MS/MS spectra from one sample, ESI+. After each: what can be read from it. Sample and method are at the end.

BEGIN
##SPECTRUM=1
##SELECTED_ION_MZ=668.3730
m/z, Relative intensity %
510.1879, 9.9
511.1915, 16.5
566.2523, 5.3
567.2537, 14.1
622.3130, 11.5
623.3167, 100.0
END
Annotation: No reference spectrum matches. Candidate ion formulas, none certain: C36H55NNaO9+ 0.12. Neutral losses: C2H7N to 623.3167. Retention time: 2248 s.

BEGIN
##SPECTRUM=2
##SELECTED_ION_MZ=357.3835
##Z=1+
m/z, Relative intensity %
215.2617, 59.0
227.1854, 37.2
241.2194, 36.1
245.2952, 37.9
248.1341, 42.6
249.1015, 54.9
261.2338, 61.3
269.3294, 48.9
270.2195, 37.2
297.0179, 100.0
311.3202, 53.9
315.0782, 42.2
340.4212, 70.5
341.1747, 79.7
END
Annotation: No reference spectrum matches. No formula scored well. Retention time: 2340 s.

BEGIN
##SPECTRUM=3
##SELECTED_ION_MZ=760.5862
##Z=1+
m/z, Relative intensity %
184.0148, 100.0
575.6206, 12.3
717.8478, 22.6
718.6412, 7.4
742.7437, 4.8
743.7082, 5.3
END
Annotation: Ion formula probably C42H83NO8P+. This scan alone may not settle the call. Confidence 0.84. Retention time: 2689 s.

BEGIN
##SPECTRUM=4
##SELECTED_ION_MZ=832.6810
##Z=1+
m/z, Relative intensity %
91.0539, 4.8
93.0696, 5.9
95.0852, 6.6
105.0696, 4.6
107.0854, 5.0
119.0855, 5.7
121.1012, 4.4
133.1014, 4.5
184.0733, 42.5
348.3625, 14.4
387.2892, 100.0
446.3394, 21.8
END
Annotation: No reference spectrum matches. No formula scored well. By mass alone: 119.0855 C9H11+, 95.0852 C7H11+, 93.0696 C7H9+. Retention time: 3686 s.

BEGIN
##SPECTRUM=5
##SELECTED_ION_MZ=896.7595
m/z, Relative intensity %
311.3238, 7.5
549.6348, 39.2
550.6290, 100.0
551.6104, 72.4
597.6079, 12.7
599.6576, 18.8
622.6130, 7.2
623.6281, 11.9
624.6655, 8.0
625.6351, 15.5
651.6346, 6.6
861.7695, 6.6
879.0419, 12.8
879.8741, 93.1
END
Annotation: Ion formula probably C57H100NO6+. Class: Glycerolipids. What was isolated is the M+2 isotope of that ion. Confidence 0.87. Retention time: 4162 s.

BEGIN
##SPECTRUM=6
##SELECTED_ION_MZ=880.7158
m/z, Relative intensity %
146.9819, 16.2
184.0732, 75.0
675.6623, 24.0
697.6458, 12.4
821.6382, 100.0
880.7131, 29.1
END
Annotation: Likely the lipid PC O-42:1 (C50H100NO7P, [M+Na]+). Confidence 0.75. Retention time: 4791 s.

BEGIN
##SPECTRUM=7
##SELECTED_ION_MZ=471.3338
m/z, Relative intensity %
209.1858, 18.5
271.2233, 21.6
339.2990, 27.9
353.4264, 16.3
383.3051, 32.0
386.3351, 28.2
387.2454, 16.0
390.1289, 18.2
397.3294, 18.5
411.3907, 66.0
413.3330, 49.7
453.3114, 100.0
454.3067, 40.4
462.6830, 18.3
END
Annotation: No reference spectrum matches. No formula scored well. Neutral losses: NH3 to 454.3067. Retention time: 4959 s.

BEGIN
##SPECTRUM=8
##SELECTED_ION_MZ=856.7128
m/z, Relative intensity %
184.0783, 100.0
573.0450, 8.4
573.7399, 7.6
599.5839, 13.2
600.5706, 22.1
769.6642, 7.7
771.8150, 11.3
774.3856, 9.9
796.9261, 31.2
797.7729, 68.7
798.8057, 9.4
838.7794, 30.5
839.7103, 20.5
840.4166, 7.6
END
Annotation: Ion formula probably C50H99NO7P+. Some main peaks are unassigned, so the spectrum may be mixed. Retention time: 5030 s.

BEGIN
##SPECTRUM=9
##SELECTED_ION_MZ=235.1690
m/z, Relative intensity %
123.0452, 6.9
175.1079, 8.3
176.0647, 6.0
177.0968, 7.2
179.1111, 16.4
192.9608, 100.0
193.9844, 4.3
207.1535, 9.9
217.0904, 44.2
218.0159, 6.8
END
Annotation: Ion formula probably C15H23O2+. This spectrum alone may not be enough to confirm it. Some main peaks are unassigned, so the spectrum may be mixed. Retention time: 5258 s.

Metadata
Species: Homo sapiens
Mass spectrometer: LTQ Orbitrap Velos
Study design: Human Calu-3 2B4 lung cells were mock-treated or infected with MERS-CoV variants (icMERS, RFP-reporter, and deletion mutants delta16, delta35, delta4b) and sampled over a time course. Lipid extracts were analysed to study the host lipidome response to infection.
Material: Calu-3 2B4 cells
Method: lipidomics, positive mode
Treatment: MERS-CoV delta4b mutant infection
Time: 7 hours
Project: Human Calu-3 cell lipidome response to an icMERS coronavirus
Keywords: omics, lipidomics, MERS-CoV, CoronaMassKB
